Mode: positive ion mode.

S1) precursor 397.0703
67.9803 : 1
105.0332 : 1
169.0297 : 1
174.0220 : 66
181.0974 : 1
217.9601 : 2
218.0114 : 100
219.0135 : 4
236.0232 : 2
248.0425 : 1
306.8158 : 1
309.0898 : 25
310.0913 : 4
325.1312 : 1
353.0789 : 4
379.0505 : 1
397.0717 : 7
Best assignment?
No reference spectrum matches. Tentative formulas, best first: C16H17N2O8S+ (80% of fragment height). The first would be C16H16N2O8S as [M+H]+. Under C16H17N2O8S+: fragments: 309.0898 C14H17N2O4S+, 218.0114 C7H8NO5S+, 174.0220 C6H8NO3S+. Observed at 519 s.

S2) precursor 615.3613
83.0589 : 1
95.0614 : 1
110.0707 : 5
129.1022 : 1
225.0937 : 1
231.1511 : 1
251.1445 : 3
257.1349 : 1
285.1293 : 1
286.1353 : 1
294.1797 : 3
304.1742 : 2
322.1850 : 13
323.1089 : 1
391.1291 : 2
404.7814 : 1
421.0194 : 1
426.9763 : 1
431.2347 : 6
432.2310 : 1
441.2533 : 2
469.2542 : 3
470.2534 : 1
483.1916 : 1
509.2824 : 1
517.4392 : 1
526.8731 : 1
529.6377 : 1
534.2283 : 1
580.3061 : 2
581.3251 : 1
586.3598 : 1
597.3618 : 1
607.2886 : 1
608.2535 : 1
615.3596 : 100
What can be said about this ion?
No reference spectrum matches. No formula scored well. By mass alone: 129.1022 C6H13N2O+, 110.0707 C5H8N3+. Often a marker: 110.0707 (histidine immonium); isomers are possible. Observed at 598 s.

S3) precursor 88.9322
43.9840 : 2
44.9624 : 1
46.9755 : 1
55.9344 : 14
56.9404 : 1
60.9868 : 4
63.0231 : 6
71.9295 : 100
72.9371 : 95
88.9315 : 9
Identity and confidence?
Reads as inorganic or metal-containing ion. (p = 0.80). Observed at 548 s.

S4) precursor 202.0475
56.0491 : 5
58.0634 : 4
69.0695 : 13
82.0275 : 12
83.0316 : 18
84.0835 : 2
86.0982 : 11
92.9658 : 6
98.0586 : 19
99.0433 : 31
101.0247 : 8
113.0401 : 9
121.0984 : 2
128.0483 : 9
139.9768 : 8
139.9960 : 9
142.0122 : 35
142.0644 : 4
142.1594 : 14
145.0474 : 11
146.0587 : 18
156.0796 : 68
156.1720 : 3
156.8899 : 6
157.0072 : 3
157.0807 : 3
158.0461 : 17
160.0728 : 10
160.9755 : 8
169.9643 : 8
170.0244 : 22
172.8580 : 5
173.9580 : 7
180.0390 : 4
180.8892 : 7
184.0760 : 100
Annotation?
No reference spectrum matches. No formula scored well. Observed at 513 s.

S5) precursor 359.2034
57.0695 : 6 <C4H9+>
58.0643 : 5 <C3H8N+>
60.0442 : 5 <C2H6NO+>
60.0551 : 8
70.0654 : 7 <C4H8N+>
84.0424 : 4
84.0804 : 4 <C5H10N+>
110.0589 : 24 <C6H8NO+>
120.0803 : 14 <C8H10N+>
121.0822 : 5
127.0854 : 44 <C6H11N2O+>
128.0681 : 4
147.0968 : 4
149.0668 : 4
155.0823 : 25
158.0907 : 5
167.0802 : 27
175.1194 : 16 <C6H15N4O2+>
184.1064 : 100 <C6H12N6O+•>
185.1068 : 6
189.9933 : 5
195.0734 : 5
212.1014 : 77 <C7H12N6O2+•>
213.1044 : 8
230.9148 : 4
245.1072 : 5
255.1453 : 8 <C11H19N4O3+>
255.1741 : 4
257.0908 : 5
272.1377 : 4
272.1669 : 4
296.1340 : 6 <C12H18N5O4+ (C2H9NO lost)>
314.1483 : 22
329.1895 : 4
342.1754 : 4 <C14H24N5O5+ (NH3 lost)>
359.2024 : 42 <C14H27N6O5+ precursor>
Annotation?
[M+H]+ of C14H26N6O5; a weak lead is Ser-Pro-Arg, NC(N)=NCCCC(NC(=O)C1CCCN1C(=O)C(N)CO)C(=O)O or something close to it. This scan alone may not settle the call. (p = 0.57). Observed at 528 s.
Ranked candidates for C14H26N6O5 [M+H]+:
  Ser-Pro-Arg, NC(N)=NCCCC(NC(=O)C1CCCN1C(=O)C(N)CO)C(=O)O 57%
  not listed 43%

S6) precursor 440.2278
58.0656 : 100 <C3H8N+>
59.0684 : 2
107.0486 : 3
133.0635 : 3
201.1261 : 8 <C14H17O+>
246.1859 : 6
264.1953 : 2
422.2160 : 40 <C22H32NO7+ (H2O lost)>
423.2204 : 5
440.2269 : 47 <C22H34NO8+ precursor>
Identity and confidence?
[M+H]+ of C22H33NO8; a weak lead is CN(C)CC(c1ccc(OC2OC(C(=O)O)C(O)C(O)C2O)cc1)C1(O)CCCCC1 or something close to it. (p = 0.68). Observed at 610 s.
Ranked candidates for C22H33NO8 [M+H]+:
  CN(C)CC(c1ccc(OC2OC(C(=O)O)C(O)C(O)C2O)cc1)C1(O)CCCCC1 68%
  not listed 32%

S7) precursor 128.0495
51.0231 : 5 <C4H3+ (C5H3N lost)>
51.9407 : 5
54.9469 : 3
55.0546 : 8
55.9347 : 3
55.9454 : 3
56.0501 : 1
56.9421 : 2
57.9352 : 7
58.9421 : 4
67.0553 : 2
68.9429 : 1
70.0664 : 1
70.9416 : 1
71.9293 : 2
72.9385 : 3
73.0108 : 2
75.0226 : 17
76.0185 : 2
77.0385 : 61
78.0355 : 2
79.0531 : 2
81.0566 : 1
82.0653 : 2
83.9273 : 2
84.9466 : 1
85.9429 : 2
97.9356 : 2
98.9588 : 3
101.0388 : 100 <C8H5+ (HCN lost)>
102.0338 : 19 <C7H4N+ (C2H2 lost)>
110.0611 : 1
128.0497 : 62 <C9H6N+ precursor>
Identity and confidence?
Likely formula C9H5N ([M+H]+, ion C9H6N+). (p = 0.83). Observed at 552 s.
Ranked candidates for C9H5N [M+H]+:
  2,4-diethynylpyridine, C#Cc1ccnc(C#C)c1 7%
  3,4-diethynylpyridine, C#Cc1ccncc1C#C 3%
  not listed 90%

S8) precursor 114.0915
40.9697 : 2
41.0393 : 33 <C3H5+ (C3H7NO lost)>
43.0549 : 20 <C3H7+ (C3H5NO lost)>
44.0136 : 49 <CH2NO+ (C5H10 lost)>
44.0497 : 8 <C2H6N+ (C4H6O lost)>
46.0297 : 5
53.0384 : 3
53.9399 : 3
55.0186 : 5 <C3H3O+ (C3H9N lost)>
55.0548 : 35 <C4H7+ (C2H5NO lost)>
55.9347 : 5
56.9426 : 2
57.9355 : 3
59.0062 : 2
67.0559 : 5
67.9344 : 3
68.0498 : 9 <C4H6N+ (C2H6O lost)>
69.0348 : 5
69.0702 : 45 <C5H9+ (CH3NO lost)>
70.0652 : 3 <C4H8N+ (C2H4O lost)>
71.0490 : 7 <C4H7O+ (C2H5N lost)>
72.0812 : 12 <C4H10N+ (C2H2O lost)>
72.9374 : 76
73.0525 : 2
73.9382 : 2
77.0400 : 3
79.0541 : 38 <C6H7+ (H2O + NH3 lost)>
81.0576 : 4
84.0829 : 1
86.0604 : 15 <C4H8NO+ (C2H4 lost)>
86.0958 : 3
96.0808 : 11 <C6H10N+ (H2O lost)>
97.0633 : 10
98.0665 : 2
112.0706 : 2
114.0913 : 100 <C6H12NO+ precursor>
Which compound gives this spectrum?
[M+H]+ of C6H11NO; best candidate, uncertain: Caprolactam, OC1=NCCCCC1. (p = 0.63). Observed at 540 s.
Ranked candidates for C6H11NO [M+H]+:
  Caprolactam, OC1=NCCCCC1 63%
  not listed 37%

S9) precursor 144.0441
40.9886 : 2
43.0182 : 2
51.0231 : 2
51.9406 : 7
55.9346 : 18
56.9430 : 2
58.9425 : 2
63.0227 : 3
65.0390 : 5
72.9872 : 1
77.0386 : 2
83.9298 : 12
84.0796 : 1
87.9232 : 2
89.0384 : 100 <C7H5+ (C2HNO lost)>
98.0972 : 3
98.9595 : 1
100.0170 : 1
101.0389 : 6 <C8H5+ (HNCO lost)>
111.9521 : 1
116.0496 : 81 <C8H6N+ (CO lost)>
117.0694 : 3
118.0665 : 2
124.0081 : 1
127.0560 : 1
142.0634 : 2
144.0439 : 24 <C9H6NO+ precursor>
Which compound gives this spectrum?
Likely formula C9H5NO ([M+H]+, ion C9H6NO+). (p = 0.85). Observed at 557 s.

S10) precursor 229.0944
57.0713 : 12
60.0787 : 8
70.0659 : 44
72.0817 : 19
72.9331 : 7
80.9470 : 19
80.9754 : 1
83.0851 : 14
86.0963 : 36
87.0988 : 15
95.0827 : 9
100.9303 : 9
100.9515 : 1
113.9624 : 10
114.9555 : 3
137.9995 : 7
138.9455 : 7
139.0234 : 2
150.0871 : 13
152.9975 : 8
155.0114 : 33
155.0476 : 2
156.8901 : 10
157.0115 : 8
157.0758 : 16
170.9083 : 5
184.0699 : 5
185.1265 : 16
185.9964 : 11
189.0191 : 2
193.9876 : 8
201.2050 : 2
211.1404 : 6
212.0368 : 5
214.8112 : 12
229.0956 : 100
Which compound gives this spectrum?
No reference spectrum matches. No formula scored well. By mass alone: 157.0758 C10H9N2+, 86.0963 C5H12N+, 83.0851 C6H11+. Often a marker: 86.0963 (leucine or isoleucine immonium); isomers are possible. Observed at 610 s.

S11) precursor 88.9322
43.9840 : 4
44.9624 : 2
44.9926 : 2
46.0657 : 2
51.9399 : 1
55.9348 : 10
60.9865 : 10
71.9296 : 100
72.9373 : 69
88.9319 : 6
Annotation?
Reads as inorganic or metal-containing ion. (p = 0.80). Observed at 616 s.

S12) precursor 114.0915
41.0392 : 48 <C3H5+ (C3H7NO lost)>
42.0352 : 1
43.0544 : 4 <C3H7+ (C3H5NO lost)>
44.0132 : 3
44.0501 : 7 <C2H6N+ (C4H6O lost)>
45.0344 : 1
46.0293 : 9 <CH4NO+ (C5H8 lost)>
53.0393 : 1
53.9393 : 2
55.0186 : 1
55.0544 : 4 <C4H7+ (C2H5NO lost)>
55.9348 : 3
56.0496 : 1
57.9347 : 4
58.0290 : 29 <C2H4NO+ (C4H8 lost)>
67.0542 : 4 <C5H7+ (CH5NO lost)>
67.9349 : 1
69.0701 : 51 <C5H9+ (CH3NO lost)>
69.9334 : 1
71.0499 : 1
72.9374 : 84
79.0538 : 3
84.0808 : 3
86.0589 : 1
96.0810 : 4 <C6H10N+ (H2O lost)>
97.0639 : 1
112.0738 : 1
114.0913 : 100 <C6H12NO+ precursor>
Identity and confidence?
Likely formula C6H11NO ([M+H]+, ion C6H12NO+). (p = 0.99). Observed at 576 s.
Ranked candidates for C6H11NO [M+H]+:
  N-Formylpiperidine, O=CN1CCCCC1 28%
  Caprolactam, OC1=NCCCCC1 12%
  not listed 60%

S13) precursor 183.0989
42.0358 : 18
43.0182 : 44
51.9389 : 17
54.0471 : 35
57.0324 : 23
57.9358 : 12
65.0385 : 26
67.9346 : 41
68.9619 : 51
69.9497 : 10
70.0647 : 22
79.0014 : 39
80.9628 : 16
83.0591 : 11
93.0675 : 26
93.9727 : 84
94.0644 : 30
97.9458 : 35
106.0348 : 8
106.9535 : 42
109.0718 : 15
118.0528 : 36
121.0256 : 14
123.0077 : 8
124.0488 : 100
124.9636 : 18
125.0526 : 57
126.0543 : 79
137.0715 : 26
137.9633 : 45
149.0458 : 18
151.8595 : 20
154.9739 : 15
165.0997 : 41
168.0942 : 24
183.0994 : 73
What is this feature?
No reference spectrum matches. No formula scored well. By mass alone: 43.0182 C2H3O+. Observed at 518 s.

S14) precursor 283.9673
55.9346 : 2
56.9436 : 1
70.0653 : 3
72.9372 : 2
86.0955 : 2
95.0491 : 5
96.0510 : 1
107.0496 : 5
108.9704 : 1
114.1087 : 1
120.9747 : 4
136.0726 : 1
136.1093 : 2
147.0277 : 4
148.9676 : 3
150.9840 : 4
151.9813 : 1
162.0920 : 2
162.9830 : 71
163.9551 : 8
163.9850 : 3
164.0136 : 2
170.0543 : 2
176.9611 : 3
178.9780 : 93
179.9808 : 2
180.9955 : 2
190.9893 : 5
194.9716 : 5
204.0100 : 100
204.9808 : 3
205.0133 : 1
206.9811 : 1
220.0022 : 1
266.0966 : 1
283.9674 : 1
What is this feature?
Probably not a sample metabolite as such: iron adduct ion, FeC9H10NO4S+. (p = 0.55). Observed at 536 s.

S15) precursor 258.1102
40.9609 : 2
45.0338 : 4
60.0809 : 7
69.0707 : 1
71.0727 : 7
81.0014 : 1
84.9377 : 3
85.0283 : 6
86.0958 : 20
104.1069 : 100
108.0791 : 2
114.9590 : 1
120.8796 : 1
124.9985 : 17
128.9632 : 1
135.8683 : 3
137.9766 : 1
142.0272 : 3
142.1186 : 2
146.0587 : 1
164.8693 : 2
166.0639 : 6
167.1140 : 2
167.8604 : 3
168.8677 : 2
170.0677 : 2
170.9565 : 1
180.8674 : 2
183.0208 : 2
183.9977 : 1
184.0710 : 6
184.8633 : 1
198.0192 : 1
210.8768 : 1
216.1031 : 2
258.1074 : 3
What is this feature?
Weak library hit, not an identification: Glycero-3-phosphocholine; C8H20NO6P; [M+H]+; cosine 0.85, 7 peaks. Tentative formulas, best first: C8H21NO6P+ (49% of fragment height). By mass alone: 104.1069 C5H14NO+, 86.0958 C5H12N+, 85.0283 C4H5O2+, 60.0809 C3H10N+. Often a marker: 104.1069 (choline); isomers are possible. Observed at 605 s.

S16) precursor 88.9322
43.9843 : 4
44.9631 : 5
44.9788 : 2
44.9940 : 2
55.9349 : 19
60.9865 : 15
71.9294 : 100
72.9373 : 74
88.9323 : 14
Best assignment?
Reads as inorganic or metal-containing ion. (p = 0.80). Observed at 580 s.

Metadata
Source: Homo sapiens
Mass spectrometer: 6545 Q-TOF LC/MS
Title: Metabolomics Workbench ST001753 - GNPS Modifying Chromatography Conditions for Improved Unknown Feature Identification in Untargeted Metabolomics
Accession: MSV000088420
